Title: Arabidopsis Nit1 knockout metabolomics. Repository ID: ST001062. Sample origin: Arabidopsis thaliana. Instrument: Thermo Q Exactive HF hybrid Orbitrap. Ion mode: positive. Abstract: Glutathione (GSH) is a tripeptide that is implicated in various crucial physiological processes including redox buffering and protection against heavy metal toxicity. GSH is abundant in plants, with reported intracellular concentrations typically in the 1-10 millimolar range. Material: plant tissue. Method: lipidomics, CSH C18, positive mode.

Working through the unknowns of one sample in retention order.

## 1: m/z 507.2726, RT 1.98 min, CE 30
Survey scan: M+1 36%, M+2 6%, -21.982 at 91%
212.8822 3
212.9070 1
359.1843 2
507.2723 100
Composition C29H40NaO6+; not identified further. A better scan would help confirm this.

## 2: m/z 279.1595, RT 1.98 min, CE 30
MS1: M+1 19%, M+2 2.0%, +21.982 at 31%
80.9480 4
149.0236 100 C8H5O3+ (C8H18O lost)
167.0336 1
205.0862 2
Ion C16H23O4+, likely [M+H]+ of C16H22O4; structure open. Class: Benzene and substituted derivatives. Estimated probability 0.77.
Structure candidates for C16H22O4 [M+H]+, most likely first: 0.41 Dibutyl phthalate, CCCCOC(=O)c1ccccc1C(=O)OCCCC; 0.59 other

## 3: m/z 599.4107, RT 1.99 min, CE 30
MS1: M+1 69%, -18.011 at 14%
83.0854 6 C6H11+
93.0698 18 C7H9+
95.0856 9 C7H11+
97.0653 15 C6H9O+
107.0856 10 C8H11+
119.0856 20 C9H11+
121.1010 23
123.0806 10 C8H11O+
133.1009 6 C10H13+
137.0965 8 C9H13O+
139.1116 8 C9H15O+
143.0859 6 C11H11+
145.1010 24 C11H13+
147.0802 11 C10H11O+
151.0758 9 C9H11O2+
155.1070 10 C9H15O2+
157.1009 17 C12H13+
159.1167 9 C12H15+
165.0914 43 C10H13O2+
169.1016 9 C13H13+
171.1168 9 C13H15+
173.1312 6
179.1444 6
181.1222 24 C11H17O2+
183.1165 9 C14H15+
189.1276 7 C13H17O+
197.1330 8 C15H17+
203.1434 19 C14H19O+
207.1380 9 C13H19O2+
209.1318 8 C16H17+
221.1540 100 C14H21O2+
247.1684 8
287.2014 7 C19H27O2+
299.2011 10 C20H27O2+
391.2632 10 C27H35O2+
599.4099 82 C40H55O4+ (precursor)
Ion formula probably C40H55O4+. Estimated probability 0.81.

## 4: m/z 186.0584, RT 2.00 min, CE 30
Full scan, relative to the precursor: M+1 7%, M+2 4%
93.0574 1 C6H7N+•
106.0653 6 C7H8N+ (CH4O2S lost)
168.0480 2 C8H10NOS+ (H2O lost)
186.0583 100 C8H12NO2S+ (precursor)
Ion formula probably C8H12NO2S+. The call may need more than this one scan. Estimated probability 0.73.

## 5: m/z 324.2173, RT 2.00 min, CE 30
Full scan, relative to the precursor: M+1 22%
80.9481 3
83.9114 2
149.0237 100 C8H5O3+ (C10H25NO lost)
205.0869 11
215.2691 11
304.2161 3
Tentatively 2-O-(3-methylbutyl) 1-O-pentyl benzene-1,2-dicarboxylate, CCCCCOC(=O)c1ccccc1C(=O)OCCC(C)C or a related isomer (C18H26O4, [M+NH4]+). Class: Benzene and substituted derivatives. Estimated probability 0.51.

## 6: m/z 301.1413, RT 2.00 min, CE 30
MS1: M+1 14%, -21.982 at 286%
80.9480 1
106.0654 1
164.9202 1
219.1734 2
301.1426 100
Composition C16H22NaO4+; not identified further. A better scan would help confirm this.

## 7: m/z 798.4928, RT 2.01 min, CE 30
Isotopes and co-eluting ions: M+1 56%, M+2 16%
86.0966 9 C5H12N+
124.9996 4 C2H6O4P+
184.0736 100 C5H15NO4P+
215.1593 3
798.4938 11 C42H73NO11P+ (precursor)
Ion formula probably C42H73NO11P+. Class: Glycerophospholipids. Estimated probability 0.70.

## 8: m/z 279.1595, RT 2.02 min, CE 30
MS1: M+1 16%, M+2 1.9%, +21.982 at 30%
80.9480 3
149.0236 100 C8H5O3+ (C8H18O lost)
205.0862 2
Tentatively Dibutyl phthalate, CCCCOC(=O)c1ccccc1C(=O)OCCCC or a related isomer (C16H22O4, [M+H]+). Class: Benzene and substituted derivatives. Estimated probability 0.61.
Structure candidates for C16H22O4 [M+H]+, most likely first: 0.47 Dibutyl phthalate, CCCCOC(=O)c1ccccc1C(=O)OCCCC; 0.05 Diisobutyl phthalate, CC(C)COC(=O)c1ccccc1C(=O)OCC(C)C; 0.04 Octyl hydrogen phthalate, CCCCCCCCOC(=O)c1ccccc1C(=O)O; 0.03 Butyl isobutyl phthalate, CCCCOC(=O)c1ccccc1C(=O)OCC(C)C; 0.41 other

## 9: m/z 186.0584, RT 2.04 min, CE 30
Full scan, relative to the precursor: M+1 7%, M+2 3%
93.0573 1 C6H7N+•
106.0653 6 C7H8N+ (CH4O2S lost)
168.0477 2 C8H10NOS+ (H2O lost)
186.0583 100 C8H12NO2S+ (precursor)
Ion formula probably C8H12NO2S+. The call may need more than this one scan. Estimated probability 0.73.

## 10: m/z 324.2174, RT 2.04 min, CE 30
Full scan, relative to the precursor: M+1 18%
80.9486 3
149.0235 100 C8H5O3+ (C10H25NO lost)
186.1877 3
205.0867 14
304.1566 3
304.2153 3
312.8930 3
Ion C18H30NO4+, likely [M+NH4]+ of C18H26O4; structure open. Class: Benzene and substituted derivatives. Estimated probability 0.98.
Structure candidates for C18H26O4 [M+NH4]+, most likely first: 0.12 1-O-butyl 2-O-hexyl benzene-1,2-dicarboxylate, CCCCCCOC(=O)c1ccccc1C(=O)OCCCC; 0.88 other

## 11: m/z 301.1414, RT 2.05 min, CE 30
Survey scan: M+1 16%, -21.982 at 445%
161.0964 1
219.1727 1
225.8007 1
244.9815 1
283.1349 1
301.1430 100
Composition C16H22NaO4+; not identified further. A better scan would help confirm this.

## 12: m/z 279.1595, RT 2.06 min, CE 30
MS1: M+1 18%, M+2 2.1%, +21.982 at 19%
80.9481 2
149.0236 100 C8H5O3+ (C8H18O lost)
205.0860 2
Tentatively Dibutyl phthalate, CCCCOC(=O)c1ccccc1C(=O)OCCCC or a related isomer (C16H22O4, [M+H]+). Class: Benzene and substituted derivatives. Estimated probability 0.61.
Structure candidates for C16H22O4 [M+H]+, most likely first: 0.47 Dibutyl phthalate, CCCCOC(=O)c1ccccc1C(=O)OCCCC; 0.05 Diisobutyl phthalate, CC(C)COC(=O)c1ccccc1C(=O)OCC(C)C; 0.04 Octyl hydrogen phthalate, CCCCCCCCOC(=O)c1ccccc1C(=O)O; 0.44 other

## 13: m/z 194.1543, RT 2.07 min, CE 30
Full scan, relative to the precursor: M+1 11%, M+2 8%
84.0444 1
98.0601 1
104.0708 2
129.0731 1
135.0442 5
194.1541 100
Ion formula probably C12H20NO+. The call may need more than this one scan.

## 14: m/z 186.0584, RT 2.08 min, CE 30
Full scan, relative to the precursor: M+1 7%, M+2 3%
93.0574 1 C6H7N+•
106.0653 6 C7H8N+ (CH4O2S lost)
168.0479 2 C8H10NOS+ (H2O lost)
186.0583 100 C8H12NO2S+ (precursor)
Ion formula probably C8H12NO2S+. The call may need more than this one scan. Estimated probability 0.73.

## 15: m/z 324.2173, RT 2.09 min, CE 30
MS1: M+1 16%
90.0032 3
129.9439 2
149.0235 100 C8H5O3+ (C10H25NO lost)
205.0868 17
219.1648 4
219.1853 5
288.9849 3
313.6736 3
[M+NH4]+ of C18H26O4; probably Dipentyl phthalate, CCCCCOC(=O)c1ccccc1C(=O)OCCCCC or a near isomer. Class: Benzene and substituted derivatives. Estimated probability 0.84.

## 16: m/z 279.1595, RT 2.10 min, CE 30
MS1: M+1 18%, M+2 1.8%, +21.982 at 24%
80.9479 2
149.0235 100 C8H5O3+ (C8H18O lost)
205.0865 2
Tentatively Dibutyl phthalate, CCCCOC(=O)c1ccccc1C(=O)OCCCC or a related isomer (C16H22O4, [M+H]+). Class: Benzene and substituted derivatives. Estimated probability 0.61.
Structure candidates for C16H22O4 [M+H]+, most likely first: 0.47 Dibutyl phthalate, CCCCOC(=O)c1ccccc1C(=O)OCCCC; 0.04 Diisobutyl phthalate, CC(C)COC(=O)c1ccccc1C(=O)OCC(C)C; 0.03 Octyl hydrogen phthalate, CCCCCCCCOC(=O)c1ccccc1C(=O)O; 0.03 Butyl isobutyl phthalate, CCCCOC(=O)c1ccccc1C(=O)OCC(C)C; 0.43 other
